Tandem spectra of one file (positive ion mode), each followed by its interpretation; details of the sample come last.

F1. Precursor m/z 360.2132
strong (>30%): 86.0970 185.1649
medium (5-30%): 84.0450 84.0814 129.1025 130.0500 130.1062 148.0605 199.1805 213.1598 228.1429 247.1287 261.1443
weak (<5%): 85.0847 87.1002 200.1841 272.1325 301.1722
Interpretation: Tentatively Ile-Val-Glu, CCC(C)C(N)C(=O)NC(C(=O)NC(CCC(=O)O)C(=O)O)C(C)C or a related isomer (C16H29N3O6, [M+H]+). Likely class: Polypeptides. Observed at 127 s.
Possible structures for C16H29N3O6 [M+H]+ (probability): 0.18 Leu-Val-Glu, CC(C)CC(N)C(=O)NC(C(=O)NC(CCC(=O)O)C(=O)O)C(C)C | 0.09 Ile-Val-Glu, CCC(C)C(N)C(=O)NC(C(=O)NC(CCC(=O)O)C(=O)O)C(C)C | 0.04 Val-Leu-Glu, CC(C)CC(NC(=O)C(N)C(C)C)C(=O)NC(CCC(=O)O)C(=O)O | 0.69 other
Fragment ions: 84.0450 C4H6NO+ | 84.0814 C5H10N+ | 86.0970 C5H12N+ | 129.1025 C6H13N2O+ | 130.0500 C5H8NO3+ | 148.0605 C5H10NO4+ | 185.1649 C10H21N2O+ | 199.1805 C11H23N2O+ | 213.1598 C11H21N2O2+ | 247.1287 C10H19N2O5+ | 261.1443 C11H21N2O5+ (C5H9NO lost)

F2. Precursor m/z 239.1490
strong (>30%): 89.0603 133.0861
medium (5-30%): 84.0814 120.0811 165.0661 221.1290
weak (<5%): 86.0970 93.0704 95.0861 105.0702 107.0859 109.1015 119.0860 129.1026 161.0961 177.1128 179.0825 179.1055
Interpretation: Tentatively pentaethylene glycol, OCCOCCOCCOCCOCCO or a related isomer (C10H22O6, [M+H]+). Observed at 126 s.
Possible structures for C10H22O6 [M+H]+ (probability): 0.48 pentaethylene glycol, OCCOCCOCCOCCOCCO | 0.52 other
Fragment ions: 89.0603 C4H9O2+

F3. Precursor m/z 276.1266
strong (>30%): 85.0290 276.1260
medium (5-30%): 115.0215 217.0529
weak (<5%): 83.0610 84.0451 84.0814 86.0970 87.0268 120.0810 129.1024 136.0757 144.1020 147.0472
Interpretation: Ion formula probably C12H22NO4S+. Observed at 134 s.
Fragment ions: 85.0290 C4H5O2+ | 115.0215 C5H7OS+ | 217.0529 C9H13O4S+ (C3H9N lost) | 276.1260 C12H22NO4S+ (precursor)

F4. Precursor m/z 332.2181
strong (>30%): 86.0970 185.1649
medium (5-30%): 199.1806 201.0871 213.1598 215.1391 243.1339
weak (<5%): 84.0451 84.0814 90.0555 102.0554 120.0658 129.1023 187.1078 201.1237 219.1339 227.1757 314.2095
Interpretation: Tentatively Leu-Val-Thr, CC(C)CC(N)C(=O)NC(C(=O)NC(C(=O)O)C(C)O)C(C)C or a related isomer (C15H29N3O5, [M+H]+). Likely class: Polypeptides. Observed at 127 s.
Possible structures for C15H29N3O5 [M+H]+ (probability): 0.09 Leu-Val-Thr, CC(C)CC(N)C(=O)NC(C(=O)NC(C(=O)O)C(C)O)C(C)C | 0.05 Val-Leu-Thr, CC(C)CC(NC(=O)C(N)C(C)C)C(=O)NC(C(=O)O)C(C)O | 0.04 Ile-Val-Thr, CCC(C)C(N)C(=O)NC(C(=O)NC(C(=O)O)C(C)O)C(C)C | 0.82 other
Fragment ions: 86.0970 C5H12N+ | 185.1649 C10H21N2O+ | 199.1806 C11H23N2O+ | 201.0871 C8H13N2O4+ | 213.1598 C11H21N2O2+ | 215.1391 C10H19N2O3+ | 243.1339 C11H19N2O4+ (C4H11NO lost)

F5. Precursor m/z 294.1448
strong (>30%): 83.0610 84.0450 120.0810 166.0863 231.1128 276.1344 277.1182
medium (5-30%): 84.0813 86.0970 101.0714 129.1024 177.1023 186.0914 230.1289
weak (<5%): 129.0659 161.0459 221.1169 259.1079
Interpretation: Tentatively Gln-Phe, NC(=O)CCC(N)C(=O)NC(Cc1ccccc1)C(=O)O or a related isomer (C14H19N3O4, [M+H]+). Likely class: Carboxylic acids and derivatives. Observed at 146 s.
Possible structures for C14H19N3O4 [M+H]+ (probability): 0.68 Gln-Phe, NC(=O)CCC(N)C(=O)NC(Cc1ccccc1)C(=O)O | 0.32 other
Fragment ions: 83.0610 C4H7N2+ | 84.0450 C4H6NO+ | 84.0813 C5H10N+ | 86.0970 C5H12N+ | 101.0714 C4H9N2O+ | 120.0810 C8H10N+ | 129.1024 C6H13N2O+ | 166.0863 C9H12NO2+ | 177.1023 C10H13N2O+ | 186.0914 C12H12NO+ | 230.1289 C13H16N3O+ (CH2O2 + H2O lost) | 231.1128 C13H15N2O2+ (CH5NO2 lost) | 259.1079 C14H15N2O3+ (H2O + NH3 lost) | 276.1344 C14H18N3O3+ (H2O lost) | 277.1182 C14H17N2O4+ (NH3 lost)

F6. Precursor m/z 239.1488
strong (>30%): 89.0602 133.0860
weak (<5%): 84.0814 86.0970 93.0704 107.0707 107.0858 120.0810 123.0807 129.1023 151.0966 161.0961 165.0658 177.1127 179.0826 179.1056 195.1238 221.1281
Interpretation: Likely pentaethylene glycol, OCCOCCOCCOCCOCCO (C10H22O6, [M+H]+). Likely class: Organooxygen compounds. Observed at 132 s.
Possible structures for C10H22O6 [M+H]+ (probability): 0.81 pentaethylene glycol, OCCOCCOCCOCCOCCO | 0.19 other
Fragment ions: 89.0602 C4H9O2+

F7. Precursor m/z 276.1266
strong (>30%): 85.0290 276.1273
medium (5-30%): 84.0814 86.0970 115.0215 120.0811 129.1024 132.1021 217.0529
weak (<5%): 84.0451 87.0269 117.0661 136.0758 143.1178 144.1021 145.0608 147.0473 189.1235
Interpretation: Ion formula probably C12H22NO4S+. Observed at 129 s.
Fragment ions: 84.0814 C5H10N+ | 85.0290 C4H5O2+ | 86.0970 C5H12N+ | 115.0215 C5H7OS+ | 120.0811 C8H10N+ | 132.1021 C6H14NO2+ | 136.0758 C8H10NO+ | 144.1021 C7H14NO2+ | 217.0529 C9H13O4S+ (C3H9N lost) | 276.1273 C12H22NO4S+ (precursor)

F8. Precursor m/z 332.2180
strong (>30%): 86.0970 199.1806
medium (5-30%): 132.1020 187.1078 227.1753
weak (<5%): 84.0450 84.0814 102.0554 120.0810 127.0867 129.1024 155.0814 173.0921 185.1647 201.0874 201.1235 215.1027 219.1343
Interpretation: C15H30N3O5+; most likely C15H29N3O5 as [M+H]+. No structure assigned. Likely class: Polypeptides. Observed at 147 s.
Possible structures for C15H29N3O5 [M+H]+ (probability): 0.09 Ile-Ile-Ser, CCC(C)C(N)C(=O)NC(C(=O)NC(CO)C(=O)O)C(C)CC | 0.08 Ile-Leu-Ser, CCC(C)C(N)C(=O)NC(CC(C)C)C(=O)NC(CO)C(=O)O | 0.07 Leu-Ile-Ser, CCC(C)C(NC(=O)C(N)CC(C)C)C(=O)NC(CO)C(=O)O | 0.05 Leu-Leu-Ser, CC(C)CC(N)C(=O)NC(CC(C)C)C(=O)NC(CO)C(=O)O | 0.71 other
Fragment ions: 86.0970 C5H12N+ | 132.1020 C6H14NO2+ | 155.0814 C7H11N2O2+ | 173.0921 C7H13N2O3+ | 185.1647 C10H21N2O+ | 187.1078 C8H15N2O3+ | 199.1806 C11H23N2O+ | 227.1753 C12H23N2O2+

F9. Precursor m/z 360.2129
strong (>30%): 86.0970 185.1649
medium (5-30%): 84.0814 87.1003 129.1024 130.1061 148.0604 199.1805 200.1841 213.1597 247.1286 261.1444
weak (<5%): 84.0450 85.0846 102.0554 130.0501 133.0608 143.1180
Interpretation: Tentatively Ile-Val-Glu, CCC(C)C(N)C(=O)NC(C(=O)NC(CCC(=O)O)C(=O)O)C(C)C or a related isomer (C16H29N3O6, [M+H]+). Likely class: Polypeptides. Observed at 133 s.
Possible structures for C16H29N3O6 [M+H]+ (probability): 0.18 Leu-Val-Glu, CC(C)CC(N)C(=O)NC(C(=O)NC(CCC(=O)O)C(=O)O)C(C)C | 0.09 Ile-Val-Glu, CCC(C)C(N)C(=O)NC(C(=O)NC(CCC(=O)O)C(=O)O)C(C)C | 0.04 Val-Leu-Glu, CC(C)CC(NC(=O)C(N)C(C)C)C(=O)NC(CCC(=O)O)C(=O)O | 0.69 other
Fragment ions: 84.0450 C4H6NO+ | 84.0814 C5H10N+ | 86.0970 C5H12N+ | 129.1024 C6H13N2O+ | 130.0501 C5H8NO3+ | 148.0604 C5H10NO4+ | 185.1649 C10H21N2O+ | 199.1805 C11H23N2O+ | 213.1597 C11H21N2O2+ | 247.1286 C10H19N2O5+ | 261.1444 C11H21N2O5+ (C5H9NO lost)

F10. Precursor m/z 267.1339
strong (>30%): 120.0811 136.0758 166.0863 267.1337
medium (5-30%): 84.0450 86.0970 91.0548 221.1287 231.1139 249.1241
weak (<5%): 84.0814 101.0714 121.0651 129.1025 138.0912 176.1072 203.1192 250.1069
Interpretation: [M+H]+ of C13H18N2O4; probably H-Thr-Phe-OH, CC(O)C(N)C(=O)NC(Cc1ccccc1)C(=O)O or a near isomer. Likely class: Carboxylic acids and derivatives. Observed at 143 s.
Possible structures for C13H18N2O4 [M+H]+ (probability): 0.83 H-Thr-Phe-OH, CC(O)C(N)C(=O)NC(Cc1ccccc1)C(=O)O | 0.17 other
Fragment ions: 84.0450 C4H6NO+ | 84.0814 C5H10N+ | 86.0970 C5H12N+ | 91.0548 C7H7+ | 120.0811 C8H10N+ | 121.0651 C8H9O+ | 129.1025 C6H13N2O+ | 136.0758 C8H10NO+ | 166.0863 C9H12NO2+ | 221.1287 C12H17N2O2+ (CH2O2 lost) | 231.1139 C13H15N2O2+ (2 H2O lost) | 249.1241 C13H17N2O3+ (H2O lost) | 267.1337 C13H19N2O4+ (precursor)

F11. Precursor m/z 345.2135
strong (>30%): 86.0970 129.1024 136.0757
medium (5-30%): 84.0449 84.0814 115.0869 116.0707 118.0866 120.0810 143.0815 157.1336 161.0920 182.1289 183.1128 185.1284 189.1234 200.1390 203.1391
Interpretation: C15H29N4O5+; most likely C15H28N4O5 as [M+H]+. No structure assigned. Observed at 136 s.
Fragment ions: 84.0449 C4H6NO+ | 84.0814 C5H10N+ | 86.0970 C5H12N+ | 115.0869 C5H11N2O+ | 116.0707 C5H10NO2+ | 118.0866 C5H12NO2+ | 120.0810 C8H10N+ | 129.1024 C6H13N2O+ | 136.0757 C8H10NO+ | 143.0815 C6H11N2O2+ | 157.1336 C8H17N2O+ | 161.0920 C6H13N2O3+ | 182.1289 C9H16N3O+ | 183.1128 C9H15N2O2+ | 185.1284 C9H17N2O2+ | 189.1234 C8H17N2O3+ | 200.1390 C9H18N3O2+ | 203.1391 C9H19N2O3+

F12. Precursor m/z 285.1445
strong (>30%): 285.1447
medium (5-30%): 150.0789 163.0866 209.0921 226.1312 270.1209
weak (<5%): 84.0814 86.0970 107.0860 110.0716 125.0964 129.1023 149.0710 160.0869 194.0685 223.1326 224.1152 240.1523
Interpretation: Likely Palythene, CC=CNC1=C(OC)C(=NCC(=O)O)CC(O)(CO)C1 (C13H20N2O5, [M+H]+). Likely class: Carboxylic acids and derivatives. Observed at 140 s.
Possible structures for C13H20N2O5 [M+H]+ (probability): 0.71 Palythene, CC=CNC1=C(OC)C(=NCC(=O)O)CC(O)(CO)C1 | 0.29 other
Fragment ions: 84.0814 C5H10N+ | 86.0970 C5H12N+ | 107.0860 C8H11+ | 125.0964 C8H13O+ | 129.1023 C6H13N2O+ | 149.0710 C8H9N2O+ | 150.0789 C8H10N2O+• | 163.0866 C9H11N2O+ | 194.0685 C9H10N2O3+• | 209.0921 C10H13N2O3+ (C3H8O2 lost) | 226.1312 C11H18N2O3+• | 270.1209 C12H18N2O5+• | 285.1447 C13H21N2O5+ (precursor)

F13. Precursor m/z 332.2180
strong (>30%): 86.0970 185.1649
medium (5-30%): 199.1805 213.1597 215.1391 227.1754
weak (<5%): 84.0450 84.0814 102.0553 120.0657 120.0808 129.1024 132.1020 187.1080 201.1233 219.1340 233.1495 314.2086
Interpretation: C15H30N3O5+; most likely C15H29N3O5 as [M+H]+. No structure assigned. Likely class: Polypeptides. Observed at 133 s.
Possible structures for C15H29N3O5 [M+H]+ (probability): 0.09 Ile-Ile-Ser, CCC(C)C(N)C(=O)NC(C(=O)NC(CO)C(=O)O)C(C)CC | 0.08 Ile-Leu-Ser, CCC(C)C(N)C(=O)NC(CC(C)C)C(=O)NC(CO)C(=O)O | 0.07 Leu-Ile-Ser, CCC(C)C(NC(=O)C(N)CC(C)C)C(=O)NC(CO)C(=O)O | 0.05 Leu-Leu-Ser, CC(C)CC(N)C(=O)NC(CC(C)C)C(=O)NC(CO)C(=O)O | 0.71 other
Fragment ions: 86.0970 C5H12N+ | 185.1649 C10H21N2O+ | 199.1805 C11H23N2O+ | 213.1597 C11H21N2O2+ | 215.1391 C10H19N2O3+ | 227.1754 C12H23N2O2+

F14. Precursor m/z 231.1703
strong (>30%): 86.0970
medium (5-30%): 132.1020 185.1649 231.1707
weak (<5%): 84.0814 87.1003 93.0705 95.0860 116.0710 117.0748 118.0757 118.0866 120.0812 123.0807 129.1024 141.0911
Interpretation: C11H23N2O3+; most likely C11H22N2O3 as [M+H]+. No structure assigned. Likely class: Carboxylic acids and derivatives. Observed at 148 s.
Possible structures for C11H22N2O3 [M+H]+ (probability): 0.25 Valylleucine, CC(C)CC(NC(=O)C(N)C(C)C)C(=O)O | 0.11 ValylIsoleucine, CCC(C)C(NC(=O)C(N)C(C)C)C(=O)O | 0.04 Leucylvaline, CC(C)CC(N)C(=O)NC(C(=O)O)C(C)C | 0.60 other
Fragment ions: 86.0970 C5H12N+ | 95.0860 C7H11+ | 129.1024 C6H13N2O+ | 132.1020 C6H14NO2+ (C5H9NO lost) | 185.1649 C10H21N2O+ (CH2O2 lost) | 231.1707 C11H23N2O3+ (precursor)

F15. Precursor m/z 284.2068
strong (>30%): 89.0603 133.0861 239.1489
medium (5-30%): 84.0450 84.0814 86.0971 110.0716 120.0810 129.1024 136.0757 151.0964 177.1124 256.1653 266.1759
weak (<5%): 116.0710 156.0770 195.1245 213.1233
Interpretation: C12H30NO6+; most likely C12H26O6 as [M+NH4]+. No structure assigned. Likely class: Organooxygen compounds. Observed at 145 s.
Fragment ions: 89.0603 C4H9O2+ | 151.0964 C6H15O4+ | 239.1489 C10H23O6+ (C2H7N lost)

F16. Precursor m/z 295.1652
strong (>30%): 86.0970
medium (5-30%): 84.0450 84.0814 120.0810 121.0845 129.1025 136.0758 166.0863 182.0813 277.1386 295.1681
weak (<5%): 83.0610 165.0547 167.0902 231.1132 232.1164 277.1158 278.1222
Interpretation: Tentatively H-Leu-Tyr-OH, CC(C)CC(N)C(=O)NC(Cc1ccc(O)cc1)C(=O)O or a related isomer (C15H22N2O4, [M+H]+). Likely class: Carboxylic acids and derivatives. Observed at 141 s.
Possible structures for C15H22N2O4 [M+H]+ (probability): 0.54 H-Leu-Tyr-OH, CC(C)CC(N)C(=O)NC(Cc1ccc(O)cc1)C(=O)O | 0.11 Ile-Tyr, CCC(C)C(N)C(=O)NC(Cc1ccc(O)cc1)C(=O)O | 0.35 other
Fragment ions: 83.0610 C4H7N2+ | 84.0450 C4H6NO+ | 84.0814 C5H10N+ | 86.0970 C5H12N+ | 120.0810 C8H10N+ | 129.1025 C6H13N2O+ | 136.0758 C8H10NO+ | 165.0547 C9H9O3+ | 166.0863 C9H12NO2+ | 182.0813 C9H12NO3+ | 295.1681 C15H23N2O4+ (precursor)

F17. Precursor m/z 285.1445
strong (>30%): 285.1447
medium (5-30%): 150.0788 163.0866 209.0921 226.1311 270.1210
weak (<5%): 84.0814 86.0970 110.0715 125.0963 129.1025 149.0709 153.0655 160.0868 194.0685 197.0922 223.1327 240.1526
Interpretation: Likely Palythene, CC=CNC1=C(OC)C(=NCC(=O)O)CC(O)(CO)C1 (C13H20N2O5, [M+H]+). Likely class: Carboxylic acids and derivatives. Observed at 135 s.
Possible structures for C13H20N2O5 [M+H]+ (probability): 0.72 Palythene, CC=CNC1=C(OC)C(=NCC(=O)O)CC(O)(CO)C1 | 0.28 other
Fragment ions: 84.0814 C5H10N+ | 86.0970 C5H12N+ | 125.0963 C8H13O+ | 129.1025 C6H13N2O+ | 149.0709 C8H9N2O+ | 150.0788 C8H10N2O+• | 153.0655 C7H9N2O2+ | 163.0866 C9H11N2O+ | 194.0685 C9H10N2O3+• | 197.0922 C9H13N2O3+ (C4H8O2 lost) | 209.0921 C10H13N2O3+ (C3H8O2 lost) | 226.1311 C11H18N2O3+• | 270.1210 C12H18N2O5+• | 285.1447 C13H21N2O5+ (precursor)

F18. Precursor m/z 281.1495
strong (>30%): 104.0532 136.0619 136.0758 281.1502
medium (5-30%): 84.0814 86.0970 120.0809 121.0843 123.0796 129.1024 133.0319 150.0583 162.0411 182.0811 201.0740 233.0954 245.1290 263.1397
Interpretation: Ion formula C14H21N2O4+; adduct and structure open. This scan alone may not settle the call. Observed at 130 s.

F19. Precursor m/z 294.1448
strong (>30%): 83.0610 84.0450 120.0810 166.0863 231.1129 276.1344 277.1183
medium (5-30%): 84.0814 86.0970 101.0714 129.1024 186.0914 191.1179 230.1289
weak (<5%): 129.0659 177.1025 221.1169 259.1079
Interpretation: Tentatively Gln-Phe, NC(=O)CCC(N)C(=O)NC(Cc1ccccc1)C(=O)O or a related isomer (C14H19N3O4, [M+H]+). Likely class: Carboxylic acids and derivatives. Observed at 141 s.
Possible structures for C14H19N3O4 [M+H]+ (probability): 0.68 Gln-Phe, NC(=O)CCC(N)C(=O)NC(Cc1ccccc1)C(=O)O | 0.32 other
Fragment ions: 83.0610 C4H7N2+ | 84.0450 C4H6NO+ | 84.0814 C5H10N+ | 86.0970 C5H12N+ | 101.0714 C4H9N2O+ | 120.0810 C8H10N+ | 129.1024 C6H13N2O+ | 166.0863 C9H12NO2+ | 186.0914 C12H12NO+ | 191.1179 C11H15N2O+ | 230.1289 C13H16N3O+ (CH2O2 + H2O lost) | 231.1129 C13H15N2O2+ (CH5NO2 lost) | 276.1344 C14H18N3O3+ (H2O lost) | 277.1183 C14H17N2O4+ (NH3 lost)

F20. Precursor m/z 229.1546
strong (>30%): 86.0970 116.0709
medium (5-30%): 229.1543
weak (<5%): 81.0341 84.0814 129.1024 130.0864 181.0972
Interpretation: Tentatively H-Ile-Pro-OH, CCC(C)C(N)C(=O)N1CCCC1C(=O)O or a related isomer (C11H20N2O3, [M+H]+). Likely class: Carboxylic acids and derivatives. Observed at 138 s.
Possible structures for C11H20N2O3 [M+H]+ (probability): 0.18 H-Ile-Pro-OH, CCC(C)C(N)C(=O)N1CCCC1C(=O)O | 0.14 Leucylproline, CC(C)CC(N)C(=O)N1CCCC1C(=O)O | 0.68 other
Fragment ions: 86.0970 C5H12N+ | 116.0709 C5H10NO2+ | 229.1543 C11H21N2O3+ (precursor)

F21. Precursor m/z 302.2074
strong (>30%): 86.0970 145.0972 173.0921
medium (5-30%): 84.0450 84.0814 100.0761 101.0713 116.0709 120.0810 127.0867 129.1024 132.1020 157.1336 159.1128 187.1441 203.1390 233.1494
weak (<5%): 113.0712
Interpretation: C14H28N3O4+; most likely C14H27N3O4 as [M+H]+. No structure assigned. This scan alone may not settle the call. Observed at 147 s.
Fragment ions: 84.0450 C4H6NO+ | 84.0814 C5H10N+ | 86.0970 C5H12N+ | 100.0761 C5H10NO+ | 101.0713 C4H9N2O+ | 113.0712 C5H9N2O+ | 116.0709 C5H10NO2+ | 120.0810 C8H10N+ | 127.0867 C6H11N2O+ | 129.1024 C6H13N2O+ | 132.1020 C6H14NO2+ | 157.1336 C8H17N2O+ | 159.1128 C7H15N2O2+ | 173.0921 C7H13N2O3+ | 187.1441 C9H19N2O2+ | 203.1390 C9H19N2O3+ (C5H9NO lost) | 233.1494 C10H21N2O4+ (C4H7N lost)

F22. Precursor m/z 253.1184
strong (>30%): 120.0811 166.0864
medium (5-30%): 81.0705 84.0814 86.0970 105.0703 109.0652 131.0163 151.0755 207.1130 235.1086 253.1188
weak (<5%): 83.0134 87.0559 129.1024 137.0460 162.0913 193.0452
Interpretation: [M+H]+ of C12H16N2O4; probably Ser-phe, NC(CO)C(=O)NC(Cc1ccccc1)C(=O)O or a near isomer. Likely class: Carboxylic acids and derivatives. Observed at 126 s.
Possible structures for C12H16N2O4 [M+H]+ (probability): 0.88 Ser-phe, NC(CO)C(=O)NC(Cc1ccccc1)C(=O)O | 0.12 other
Fragment ions: 81.0705 C6H9+ | 84.0814 C5H10N+ | 86.0970 C5H12N+ | 105.0703 C8H9+ | 109.0652 C7H9O+ | 120.0811 C8H10N+ | 129.1024 C6H13N2O+ | 151.0755 C9H11O2+ | 162.0913 C10H12NO+ (C2H5NO3 lost) | 166.0864 C9H12NO2+ (C3H5NO2 lost) | 207.1130 C11H15N2O2+ (CH2O2 lost) | 235.1086 C12H15N2O3+ (H2O lost) | 253.1188 C12H17N2O4+ (precursor)

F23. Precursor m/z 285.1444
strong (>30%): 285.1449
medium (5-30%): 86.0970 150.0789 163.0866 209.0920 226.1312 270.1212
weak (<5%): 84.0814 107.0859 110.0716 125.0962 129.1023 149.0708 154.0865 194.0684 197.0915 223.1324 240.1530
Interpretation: Likely Palythene, CC=CNC1=C(OC)C(=NCC(=O)O)CC(O)(CO)C1 (C13H20N2O5, [M+H]+). Likely class: Carboxylic acids and derivatives. Observed at 129 s.
Possible structures for C13H20N2O5 [M+H]+ (probability): 0.71 Palythene, CC=CNC1=C(OC)C(=NCC(=O)O)CC(O)(CO)C1 | 0.29 other
Fragment ions: 84.0814 C5H10N+ | 86.0970 C5H12N+ | 107.0859 C8H11+ | 125.0962 C8H13O+ | 129.1023 C6H13N2O+ | 149.0708 C8H9N2O+ | 150.0789 C8H10N2O+• | 154.0865 C8H12NO2+ | 163.0866 C9H11N2O+ | 194.0684 C9H10N2O3+• | 197.0915 C9H13N2O3+ (C4H8O2 lost) | 209.0920 C10H13N2O3+ (C3H8O2 lost) | 226.1312 C11H18N2O3+• | 270.1212 C12H18N2O5+• | 285.1449 C13H21N2O5+ (precursor)

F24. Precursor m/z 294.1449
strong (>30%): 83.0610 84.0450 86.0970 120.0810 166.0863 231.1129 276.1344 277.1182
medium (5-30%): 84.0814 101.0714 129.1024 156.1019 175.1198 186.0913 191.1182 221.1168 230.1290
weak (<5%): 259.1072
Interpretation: Tentatively Gln-Phe, NC(=O)CCC(N)C(=O)NC(Cc1ccccc1)C(=O)O or a related isomer (C14H19N3O4, [M+H]+). Likely class: Carboxylic acids and derivatives. Observed at 135 s.
Possible structures for C14H19N3O4 [M+H]+ (probability): 0.67 Gln-Phe, NC(=O)CCC(N)C(=O)NC(Cc1ccccc1)C(=O)O | 0.33 other
Fragment ions: 83.0610 C4H7N2+ | 84.0450 C4H6NO+ | 84.0814 C5H10N+ | 86.0970 C5H12N+ | 101.0714 C4H9N2O+ | 120.0810 C8H10N+ | 129.1024 C6H13N2O+ | 156.1019 C8H14NO2+ | 166.0863 C9H12NO2+ | 186.0913 C12H12NO+ | 191.1182 C11H15N2O+ | 221.1168 C13H17O3+ (CH3N3O lost) | 230.1290 C13H16N3O+ (CH2O2 + H2O lost) | 231.1129 C13H15N2O2+ (CH5NO2 lost) | 259.1072 C14H15N2O3+ (H2O + NH3 lost) | 276.1344 C14H18N3O3+ (H2O lost) | 277.1182 C14H17N2O4+ (NH3 lost)

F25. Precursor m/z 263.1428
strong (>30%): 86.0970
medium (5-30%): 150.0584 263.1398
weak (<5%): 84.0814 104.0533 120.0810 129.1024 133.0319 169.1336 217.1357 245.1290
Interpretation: [M+H]+ of C11H22N2O3S; probably Leu-met, CSCCC(NC(=O)C(N)CC(C)C)C(=O)O or a near isomer. Likely class: Carboxylic acids and derivatives. Observed at 146 s.
Possible structures for C11H22N2O3S [M+H]+ (probability): 0.25 Leu-met, CSCCC(NC(=O)C(N)CC(C)C)C(=O)O | 0.07 H-Ile-Met-OH, CCC(C)C(N)C(=O)NC(CCSC)C(=O)O | 0.68 other
Fragment ions: 86.0970 C5H12N+ | 150.0584 C5H12NO2S+ | 263.1398 C11H23N2O3S+ (precursor)

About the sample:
Source given for the study: environmental samples
Instrument: Q Exactive
This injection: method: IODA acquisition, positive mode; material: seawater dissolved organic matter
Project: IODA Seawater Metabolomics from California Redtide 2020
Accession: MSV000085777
